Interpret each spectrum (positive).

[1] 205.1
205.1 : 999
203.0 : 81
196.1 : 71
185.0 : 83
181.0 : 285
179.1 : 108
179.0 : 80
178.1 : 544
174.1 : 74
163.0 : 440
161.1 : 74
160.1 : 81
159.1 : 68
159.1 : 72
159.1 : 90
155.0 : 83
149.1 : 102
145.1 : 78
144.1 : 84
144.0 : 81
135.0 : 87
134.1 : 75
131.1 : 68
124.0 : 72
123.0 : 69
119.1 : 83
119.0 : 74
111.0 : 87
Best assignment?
Tentative composition C10H18N2NaO+. The call may need more than this one scan. RT = 3.4 min

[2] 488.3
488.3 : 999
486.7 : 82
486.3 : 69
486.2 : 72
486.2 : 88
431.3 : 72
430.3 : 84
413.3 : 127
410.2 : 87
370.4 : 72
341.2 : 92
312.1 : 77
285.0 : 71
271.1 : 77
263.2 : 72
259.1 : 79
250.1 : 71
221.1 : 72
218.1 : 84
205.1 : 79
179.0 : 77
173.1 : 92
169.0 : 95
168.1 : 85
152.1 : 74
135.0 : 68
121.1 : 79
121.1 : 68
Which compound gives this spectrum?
Tentative composition C26H43NNaO6+. A better scan would help confirm this. RT = 3.4 min

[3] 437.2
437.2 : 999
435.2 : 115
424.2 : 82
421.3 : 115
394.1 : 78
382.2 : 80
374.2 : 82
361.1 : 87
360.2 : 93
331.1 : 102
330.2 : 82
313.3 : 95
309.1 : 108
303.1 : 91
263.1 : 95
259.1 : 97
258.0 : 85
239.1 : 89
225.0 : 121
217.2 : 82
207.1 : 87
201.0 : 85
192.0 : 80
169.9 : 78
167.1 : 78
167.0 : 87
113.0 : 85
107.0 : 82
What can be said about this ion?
Tentative composition C24H30NaO6+. This ion alone may not settle the call. RT = 3.7 min

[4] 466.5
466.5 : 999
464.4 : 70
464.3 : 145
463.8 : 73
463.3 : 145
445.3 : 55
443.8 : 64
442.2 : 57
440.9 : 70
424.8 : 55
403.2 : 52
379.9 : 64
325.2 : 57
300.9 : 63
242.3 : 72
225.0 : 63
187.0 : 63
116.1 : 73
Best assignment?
Tentative composition C32H68N+. A better scan would help confirm this. RT = 4.6 min

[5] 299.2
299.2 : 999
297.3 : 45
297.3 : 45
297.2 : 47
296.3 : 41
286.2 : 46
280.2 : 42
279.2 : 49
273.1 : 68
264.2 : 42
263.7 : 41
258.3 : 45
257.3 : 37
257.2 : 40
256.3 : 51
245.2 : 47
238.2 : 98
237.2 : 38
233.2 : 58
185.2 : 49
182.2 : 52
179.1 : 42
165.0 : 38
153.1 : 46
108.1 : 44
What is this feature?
Tentative composition C20H27O2+. A better scan would help confirm this. RT = 5.0 min

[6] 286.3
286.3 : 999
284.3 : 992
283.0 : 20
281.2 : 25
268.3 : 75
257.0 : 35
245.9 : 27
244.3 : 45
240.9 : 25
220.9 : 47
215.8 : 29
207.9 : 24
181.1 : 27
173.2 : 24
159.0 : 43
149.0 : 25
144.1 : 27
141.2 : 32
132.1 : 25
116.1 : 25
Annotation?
Tentative composition C18H40NO+. A better scan would help confirm this. RT = 6.0 min

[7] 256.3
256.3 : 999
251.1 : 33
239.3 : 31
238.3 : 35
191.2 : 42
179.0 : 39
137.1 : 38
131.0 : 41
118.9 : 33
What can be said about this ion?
Tentative composition C16H34NO+. A better scan would help confirm this. RT = 6.2 min

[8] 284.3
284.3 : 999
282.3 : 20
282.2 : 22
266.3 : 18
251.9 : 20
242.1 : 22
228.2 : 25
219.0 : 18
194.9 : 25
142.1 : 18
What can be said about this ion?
Tentative composition C18H38NO+. A better scan would help confirm this. RT = 7.3 min

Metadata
Source: Cyanobacteria
Acquired on: maXis
Preparation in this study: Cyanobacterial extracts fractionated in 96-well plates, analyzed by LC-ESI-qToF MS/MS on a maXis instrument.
Method: LC-ESI-qToF MS/MS, maXis
Study: Cyanobacteria
